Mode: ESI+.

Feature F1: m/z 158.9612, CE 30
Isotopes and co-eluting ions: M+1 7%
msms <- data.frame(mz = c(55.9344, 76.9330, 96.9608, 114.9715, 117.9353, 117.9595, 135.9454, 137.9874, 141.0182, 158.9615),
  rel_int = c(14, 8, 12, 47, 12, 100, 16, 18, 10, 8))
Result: Reads as inorganic or metal-containing ion. Confidence 0.80. Elutes at 4.8 min.

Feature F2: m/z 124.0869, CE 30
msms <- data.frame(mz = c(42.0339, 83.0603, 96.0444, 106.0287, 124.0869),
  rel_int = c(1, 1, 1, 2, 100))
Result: Tentative composition C6H10N3+. A better scan would help confirm this. Elutes at 4.8 min.

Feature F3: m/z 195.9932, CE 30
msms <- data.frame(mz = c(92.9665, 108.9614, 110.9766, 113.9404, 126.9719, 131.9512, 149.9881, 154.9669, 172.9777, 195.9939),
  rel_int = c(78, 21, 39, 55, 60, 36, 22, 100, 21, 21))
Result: Reads as inorganic or metal-containing ion. Confidence 0.80. Elutes at 4.8 min.

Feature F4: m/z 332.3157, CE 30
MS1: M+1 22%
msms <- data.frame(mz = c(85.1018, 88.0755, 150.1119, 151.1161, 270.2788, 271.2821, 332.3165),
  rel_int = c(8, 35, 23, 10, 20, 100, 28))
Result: Ion formula C19H42NO3+; adduct and structure open. A better scan would help confirm this. Much of the strong signal is not assigned to this ion. Elutes at 4.8 min.

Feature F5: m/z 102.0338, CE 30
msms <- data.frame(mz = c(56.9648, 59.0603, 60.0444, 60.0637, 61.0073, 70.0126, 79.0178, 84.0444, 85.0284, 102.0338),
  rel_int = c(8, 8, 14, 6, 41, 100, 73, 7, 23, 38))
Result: Unassigned. The spectrum may be mixed. Elutes at 4.8 min.

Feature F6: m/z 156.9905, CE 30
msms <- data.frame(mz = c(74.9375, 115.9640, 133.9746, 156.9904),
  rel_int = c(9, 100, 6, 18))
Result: Reads as inorganic or metal-containing ion. Confidence 0.80. Elutes at 4.8 min.

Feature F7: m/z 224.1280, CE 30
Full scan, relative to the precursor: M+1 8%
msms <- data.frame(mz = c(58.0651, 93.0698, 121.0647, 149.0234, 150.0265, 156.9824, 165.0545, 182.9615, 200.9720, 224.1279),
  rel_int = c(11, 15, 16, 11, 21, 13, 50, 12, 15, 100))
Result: Tentative composition C12H18NO3+. Elutes at 4.8 min.

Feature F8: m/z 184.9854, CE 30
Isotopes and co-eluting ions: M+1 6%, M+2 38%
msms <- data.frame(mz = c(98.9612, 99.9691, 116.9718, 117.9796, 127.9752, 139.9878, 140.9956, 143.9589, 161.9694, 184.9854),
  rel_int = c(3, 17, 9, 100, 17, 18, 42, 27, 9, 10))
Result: Reads as inorganic or metal-containing ion. Confidence 0.80. Elutes at 4.8 min.

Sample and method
Species: Lacticaseibacillus casei
Acquired on: Thermo Orbitrap Exploris 120
Genotype: evolved strain
Treatment: hydrogen peroxide oxidative stress
Medium: MRS
Method: positive ion mode, reversed phase
Material: bacterial cells
Time: 2 hours
Dose: 1.5 mM
Dataset: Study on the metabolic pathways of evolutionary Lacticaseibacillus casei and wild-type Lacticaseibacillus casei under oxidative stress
